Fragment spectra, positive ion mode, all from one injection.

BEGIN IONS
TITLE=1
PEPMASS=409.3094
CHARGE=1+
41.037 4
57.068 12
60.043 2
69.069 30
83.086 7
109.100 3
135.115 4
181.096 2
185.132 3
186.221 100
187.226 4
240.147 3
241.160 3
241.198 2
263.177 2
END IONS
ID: Tentative composition C28H41O2+. May be an in-source fragment. Much of the strong signal is not assigned to this ion. tR 9.2 min.

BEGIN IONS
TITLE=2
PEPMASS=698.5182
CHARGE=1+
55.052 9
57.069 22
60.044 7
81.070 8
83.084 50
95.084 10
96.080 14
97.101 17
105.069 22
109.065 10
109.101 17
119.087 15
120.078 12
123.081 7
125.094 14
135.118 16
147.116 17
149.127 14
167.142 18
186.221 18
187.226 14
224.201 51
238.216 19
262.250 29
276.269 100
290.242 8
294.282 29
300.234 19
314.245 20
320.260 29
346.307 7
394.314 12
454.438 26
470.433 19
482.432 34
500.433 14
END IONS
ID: A weak lead: HexCer 33:3;O3, C39H71NO9, [M+H]+. A better scan would help confirm this. tR 9.3 min.

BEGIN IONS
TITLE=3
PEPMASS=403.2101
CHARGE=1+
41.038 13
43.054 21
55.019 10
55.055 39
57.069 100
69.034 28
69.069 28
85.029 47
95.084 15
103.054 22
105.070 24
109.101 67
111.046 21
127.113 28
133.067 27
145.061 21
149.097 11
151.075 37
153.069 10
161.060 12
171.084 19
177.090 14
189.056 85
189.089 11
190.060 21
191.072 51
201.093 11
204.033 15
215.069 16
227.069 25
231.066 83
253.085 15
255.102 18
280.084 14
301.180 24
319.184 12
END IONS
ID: By mass alone: 109.101 C8H13+, 85.029 C4H5O2+, 69.034 C4H5O+. tR 7.6 min.

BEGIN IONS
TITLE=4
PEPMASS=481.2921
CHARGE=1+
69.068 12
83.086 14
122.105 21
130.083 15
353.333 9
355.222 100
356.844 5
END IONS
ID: By mass alone: 83.086 C6H11+. Ranked ion formulas (unconfirmed): C23H46O8P+, score 0.24. tR 9.0 min.

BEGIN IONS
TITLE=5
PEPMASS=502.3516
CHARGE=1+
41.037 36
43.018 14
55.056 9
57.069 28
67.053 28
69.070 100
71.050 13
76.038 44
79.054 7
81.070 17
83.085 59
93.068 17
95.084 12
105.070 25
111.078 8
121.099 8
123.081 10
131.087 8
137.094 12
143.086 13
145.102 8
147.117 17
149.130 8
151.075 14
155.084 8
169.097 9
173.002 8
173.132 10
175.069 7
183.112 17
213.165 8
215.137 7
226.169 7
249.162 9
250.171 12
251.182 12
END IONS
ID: Fragments: 105.070 C8H9+, 83.085 C6H11+, 69.070 C5H9+, 57.069 C4H9+. Tentative composition C30H48NO5+. tR 9.0 min.

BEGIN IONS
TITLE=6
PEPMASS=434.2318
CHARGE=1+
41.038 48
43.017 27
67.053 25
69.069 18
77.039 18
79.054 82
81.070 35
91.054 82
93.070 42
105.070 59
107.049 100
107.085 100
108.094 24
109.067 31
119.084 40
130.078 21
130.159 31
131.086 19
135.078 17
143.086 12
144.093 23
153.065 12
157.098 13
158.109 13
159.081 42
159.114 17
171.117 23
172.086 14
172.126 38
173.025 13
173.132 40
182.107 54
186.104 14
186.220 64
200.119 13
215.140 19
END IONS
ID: Fragment formulas: 107.085 C8H11+, 107.049 C7H7O+, 91.054 C7H7+, 79.054 C6H7+. Tentative composition C27H32NO4+. tR 7.6 min.

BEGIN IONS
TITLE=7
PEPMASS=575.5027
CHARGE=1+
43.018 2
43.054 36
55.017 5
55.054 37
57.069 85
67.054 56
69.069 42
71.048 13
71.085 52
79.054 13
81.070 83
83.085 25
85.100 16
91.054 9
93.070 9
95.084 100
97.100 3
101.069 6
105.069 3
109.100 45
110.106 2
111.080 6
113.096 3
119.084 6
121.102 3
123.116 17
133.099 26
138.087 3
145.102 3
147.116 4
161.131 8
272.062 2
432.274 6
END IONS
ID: Ion formula C37H67O4+; adduct and structure open. tR 9.7 min.

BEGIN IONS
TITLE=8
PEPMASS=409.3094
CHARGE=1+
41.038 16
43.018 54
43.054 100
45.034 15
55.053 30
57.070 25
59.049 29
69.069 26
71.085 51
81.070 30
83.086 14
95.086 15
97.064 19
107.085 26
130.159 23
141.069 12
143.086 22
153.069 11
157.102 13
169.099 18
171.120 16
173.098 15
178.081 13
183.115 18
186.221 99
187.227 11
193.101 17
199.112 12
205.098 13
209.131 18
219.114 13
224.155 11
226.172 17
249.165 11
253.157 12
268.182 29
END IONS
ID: By mass alone: 71.085 C5H11+, 43.054 C3H7+, 43.018 C2H3O+. Ranked ion formulas (unconfirmed): C20H45N2O4S+, score 0.13. tR 8.4 min.

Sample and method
Sample origin: Penicillium atrosanguineum
Instrument: 6545 Q-TOF LC/MS
Preparation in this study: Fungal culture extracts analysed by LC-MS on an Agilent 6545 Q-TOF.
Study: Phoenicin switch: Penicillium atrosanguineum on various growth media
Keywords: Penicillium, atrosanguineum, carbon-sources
